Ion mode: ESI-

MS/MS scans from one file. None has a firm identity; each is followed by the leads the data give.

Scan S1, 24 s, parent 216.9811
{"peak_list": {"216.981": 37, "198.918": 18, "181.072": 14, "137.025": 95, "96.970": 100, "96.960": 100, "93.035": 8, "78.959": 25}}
Likely formula C7H6O6S ([M-H]-, ion C7H5O6S-). Estimated probability 1.00.
Peak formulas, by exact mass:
  93.035 C6H5O-
  96.960 HO4S-
  137.025 C7H5O3- loss of SO3
  216.981 C7H5O6S- (precursor)
Possible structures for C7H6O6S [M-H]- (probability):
  sulfo 4-hydroxybenzoate, O=C(OS(=O)(=O)O)c1ccc(O)cc1 0.34
  sulfo 2-hydroxybenzoate, O=C(OS(=O)(=O)O)c1ccccc1O 0.16
  4-Hydroxybenzoic acid sulfate, O=C(O)c1ccc(OS(=O)(=O)O)cc1 0.03
  something else 0.47

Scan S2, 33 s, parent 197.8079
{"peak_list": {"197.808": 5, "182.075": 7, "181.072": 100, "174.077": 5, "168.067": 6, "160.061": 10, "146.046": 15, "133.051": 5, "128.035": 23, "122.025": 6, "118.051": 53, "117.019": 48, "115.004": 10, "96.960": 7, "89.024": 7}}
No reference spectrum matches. Formula: undetermined.

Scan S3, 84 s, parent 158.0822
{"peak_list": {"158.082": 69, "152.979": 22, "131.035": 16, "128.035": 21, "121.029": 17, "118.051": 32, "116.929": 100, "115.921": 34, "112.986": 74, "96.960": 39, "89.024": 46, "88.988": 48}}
Tentative composition C7H12NO3-. Much of the strong signal is not assigned to this ion.

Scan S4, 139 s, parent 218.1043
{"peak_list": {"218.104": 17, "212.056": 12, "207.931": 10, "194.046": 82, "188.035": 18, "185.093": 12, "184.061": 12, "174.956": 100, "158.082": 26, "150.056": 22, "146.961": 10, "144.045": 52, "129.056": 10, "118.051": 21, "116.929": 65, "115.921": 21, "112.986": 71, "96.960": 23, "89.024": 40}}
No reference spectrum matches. Formula: undetermined. Losses from the precursor: C2H4O2 to 158.082. Fragments with one fitting formula: 158.082 C7H12NO3-, 129.056 C6H9O3-, 118.051 C4H8NO3-, 89.024 C3H5O3-. Commonly read as 89.024 (lactate), though other structures fit.

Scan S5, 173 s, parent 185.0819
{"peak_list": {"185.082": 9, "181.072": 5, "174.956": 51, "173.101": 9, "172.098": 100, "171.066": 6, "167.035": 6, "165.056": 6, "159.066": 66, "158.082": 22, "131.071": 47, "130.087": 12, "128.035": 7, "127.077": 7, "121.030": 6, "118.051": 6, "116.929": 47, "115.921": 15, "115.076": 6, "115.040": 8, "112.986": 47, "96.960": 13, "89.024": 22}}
Tentative composition C9H13O4-. Much of the strong signal is not assigned to this ion.

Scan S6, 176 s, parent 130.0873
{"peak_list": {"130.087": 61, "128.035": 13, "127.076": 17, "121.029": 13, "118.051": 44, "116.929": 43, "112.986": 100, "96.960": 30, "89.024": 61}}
Tentative composition C6H12NO2-. Much of the strong signal is not assigned to this ion.

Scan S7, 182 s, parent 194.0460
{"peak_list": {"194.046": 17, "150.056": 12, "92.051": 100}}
Likely formula C9H9NO4 ([M-H]-, ion C9H8NO4-). Likely class: Benzene and substituted derivatives. Estimated probability 1.00.
Peak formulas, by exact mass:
  92.051 C6H6N-
  150.056 C8H8NO2- loss of CO2
  194.046 C9H8NO4- (precursor)
Possible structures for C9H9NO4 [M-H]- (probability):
  4-[(2-hydroxyacetyl)amino]benzoic acid, O=C(CO)Nc1ccc(C(=O)O)cc1 (in silico) 0.16
  something else 0.84

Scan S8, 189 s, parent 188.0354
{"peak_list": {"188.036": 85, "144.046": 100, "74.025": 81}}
Tentative composition C10H6NO3-. Estimated probability 0.52.
Peak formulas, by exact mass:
  144.046 C9H6NO- loss of CO2
  188.036 C10H6NO3- (precursor)

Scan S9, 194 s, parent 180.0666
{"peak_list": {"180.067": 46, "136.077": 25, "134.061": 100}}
The ion is C9H10NO3-. Estimated probability 1.00.
Peak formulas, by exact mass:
  134.061 C8H8NO- loss of CH2O2
  136.077 C8H10NO- loss of CO2
  180.067 C9H10NO3- (precursor)

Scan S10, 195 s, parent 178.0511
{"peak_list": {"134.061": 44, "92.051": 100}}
Likely formula C9H9NO3 ([M-H]-, ion C9H8NO3-). A better scan would help confirm this. Estimated probability 0.93.
Peak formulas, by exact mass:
  92.051 C6H6N- loss of C3H2O3
  134.061 C8H8NO- loss of CO2
Possible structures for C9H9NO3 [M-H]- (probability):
  N-Acetylanthranilic acid, CC(=O)Nc1ccccc1C(=O)O 0.42
  4-Acetamidobenzoic acid, CC(=O)Nc1ccc(C(=O)O)cc1 0.17
  something else 0.41

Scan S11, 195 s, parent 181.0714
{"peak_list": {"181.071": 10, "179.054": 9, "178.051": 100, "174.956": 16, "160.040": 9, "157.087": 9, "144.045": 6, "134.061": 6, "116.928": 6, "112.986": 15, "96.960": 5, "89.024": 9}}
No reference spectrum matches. Formula: undetermined. Fragments with one fitting formula: 89.024 C3H5O3-.

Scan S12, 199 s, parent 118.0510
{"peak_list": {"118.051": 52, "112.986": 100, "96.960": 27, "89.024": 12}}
Likely formula C4H9NO3 ([M-H]-, ion C4H8NO3-). Much of the strong signal is not assigned to this ion.

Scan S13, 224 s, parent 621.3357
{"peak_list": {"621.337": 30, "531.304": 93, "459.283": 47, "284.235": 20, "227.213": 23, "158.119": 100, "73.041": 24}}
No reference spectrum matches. Formula candidates: C27H49N4O12-, score 0.09. Losses from the precursor: C6H10O5 to 459.283. Fragments with one fitting formula: 158.119 C8H16NO2-, 73.041 C2H5N2O-.

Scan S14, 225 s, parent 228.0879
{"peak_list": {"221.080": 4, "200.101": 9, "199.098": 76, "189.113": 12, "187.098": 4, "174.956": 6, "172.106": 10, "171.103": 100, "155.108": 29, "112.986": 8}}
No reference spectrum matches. Formula: undetermined.

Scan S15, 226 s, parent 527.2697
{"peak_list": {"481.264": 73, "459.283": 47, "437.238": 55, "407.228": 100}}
Tentative composition C22H40N4NaO9-. Another ion of the same compound would help confirm this. Estimated probability 0.80.
Peak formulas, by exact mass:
  437.238 C19H34N4NaO6- loss of C3H6O3
  459.283 C21H39N4O7- loss of CHNaO2
  481.264 C21H38N4NaO7- loss of CH2O2

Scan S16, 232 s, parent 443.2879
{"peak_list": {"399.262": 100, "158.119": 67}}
Likely formula C21H40N4O6 ([M-H]-, ion C21H39N4O6-). Estimated probability 0.95.
Peak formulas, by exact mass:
  158.119 C8H16NO2-
  399.262 C19H35N4O5- loss of C2H4O

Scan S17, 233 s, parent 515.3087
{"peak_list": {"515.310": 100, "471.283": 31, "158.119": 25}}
Likely formula C24H44N4O8 ([M-H]-, ion C24H43N4O8-). Likely class: Carboxylic acids and derivatives. Estimated probability 0.93.
Peak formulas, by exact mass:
  158.119 C8H16NO2-
  471.283 C22H39N4O7- loss of C2H4O
  515.310 C24H43N4O8- (precursor)

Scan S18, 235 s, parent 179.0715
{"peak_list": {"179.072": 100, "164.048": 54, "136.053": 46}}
Likely formula C10H12O3 ([M-H]-, ion C10H11O3-). A better scan would help confirm this. Estimated probability 0.92.
Peak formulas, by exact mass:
  136.053 C8H8O2-•
  164.048 C9H8O3-•
  179.072 C10H11O3- (precursor)

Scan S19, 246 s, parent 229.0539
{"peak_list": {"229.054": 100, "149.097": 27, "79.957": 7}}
Likely formula C10H14O4S ([M-H]-, ion C10H13O4S-). Likely class: Organic sulfuric acids and derivatives. Estimated probability 1.00.
Peak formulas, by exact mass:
  149.097 C10H13O- loss of SO3
  229.054 C10H13O4S- (precursor)
Possible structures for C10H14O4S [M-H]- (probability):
  thymol sulfate, Cc1ccc(C(C)C)c(OS(=O)(=O)O)c1 0.10
  (4-tert-butylphenyl) hydrogen sulfate, CC(C)(C)c1ccc(OS(=O)(=O)O)cc1 (in silico) 0.03
  something else 0.87
